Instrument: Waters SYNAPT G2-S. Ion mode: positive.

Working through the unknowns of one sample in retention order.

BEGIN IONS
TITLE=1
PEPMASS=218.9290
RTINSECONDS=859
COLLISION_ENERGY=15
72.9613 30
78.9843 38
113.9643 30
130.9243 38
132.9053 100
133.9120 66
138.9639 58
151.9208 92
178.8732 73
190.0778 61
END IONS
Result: Neutral losses: HPO3 to 138.9639.

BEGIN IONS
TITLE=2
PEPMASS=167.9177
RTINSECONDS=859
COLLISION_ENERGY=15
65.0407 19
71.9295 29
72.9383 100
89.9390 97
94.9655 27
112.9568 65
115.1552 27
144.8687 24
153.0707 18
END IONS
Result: Reads as inorganic or metal-containing ion. Estimated probability 0.80.

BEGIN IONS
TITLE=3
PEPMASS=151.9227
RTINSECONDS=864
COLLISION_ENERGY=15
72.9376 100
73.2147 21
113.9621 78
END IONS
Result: Reads as inorganic or metal-containing ion. A better scan would help confirm this. Estimated probability 0.78.

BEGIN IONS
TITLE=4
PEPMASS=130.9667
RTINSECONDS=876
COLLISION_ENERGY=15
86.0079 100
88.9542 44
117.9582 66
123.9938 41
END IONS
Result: Reads as inorganic or metal-containing ion. A better scan would help confirm this. Estimated probability 0.77.

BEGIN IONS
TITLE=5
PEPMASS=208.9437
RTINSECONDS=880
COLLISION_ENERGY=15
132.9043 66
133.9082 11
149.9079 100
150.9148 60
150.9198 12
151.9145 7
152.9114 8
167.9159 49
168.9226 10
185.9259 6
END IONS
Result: Reads as inorganic or metal-containing ion. Estimated probability 0.80.

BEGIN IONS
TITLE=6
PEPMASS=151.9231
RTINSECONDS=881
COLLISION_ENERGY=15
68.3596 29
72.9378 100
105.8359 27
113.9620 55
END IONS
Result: Reads as inorganic or metal-containing ion. A better scan would help confirm this. Estimated probability 0.78.

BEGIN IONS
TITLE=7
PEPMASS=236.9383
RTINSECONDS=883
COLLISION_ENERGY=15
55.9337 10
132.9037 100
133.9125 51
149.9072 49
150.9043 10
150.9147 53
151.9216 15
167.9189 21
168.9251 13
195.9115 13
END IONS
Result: Reads as inorganic or metal-containing ion. Estimated probability 0.80.

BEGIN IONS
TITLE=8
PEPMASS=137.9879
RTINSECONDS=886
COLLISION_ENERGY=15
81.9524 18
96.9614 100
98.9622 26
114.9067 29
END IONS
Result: Reads as inorganic or metal-containing ion. A better scan would help confirm this. Estimated probability 0.78.

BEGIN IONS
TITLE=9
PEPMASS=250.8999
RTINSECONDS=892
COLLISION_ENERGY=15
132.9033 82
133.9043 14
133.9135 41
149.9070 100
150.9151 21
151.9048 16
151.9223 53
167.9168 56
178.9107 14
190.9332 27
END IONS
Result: Reads as inorganic or metal-containing ion. Estimated probability 0.80.

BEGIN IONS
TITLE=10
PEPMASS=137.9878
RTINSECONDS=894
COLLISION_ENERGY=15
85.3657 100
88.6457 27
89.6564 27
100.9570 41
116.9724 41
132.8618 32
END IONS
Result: Reads as inorganic or metal-containing ion. A better scan would help confirm this. Estimated probability 0.78.

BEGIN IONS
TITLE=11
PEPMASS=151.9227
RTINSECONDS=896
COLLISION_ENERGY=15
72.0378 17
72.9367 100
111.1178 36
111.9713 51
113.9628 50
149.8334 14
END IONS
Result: Reads as inorganic or metal-containing ion. Estimated probability 0.80.
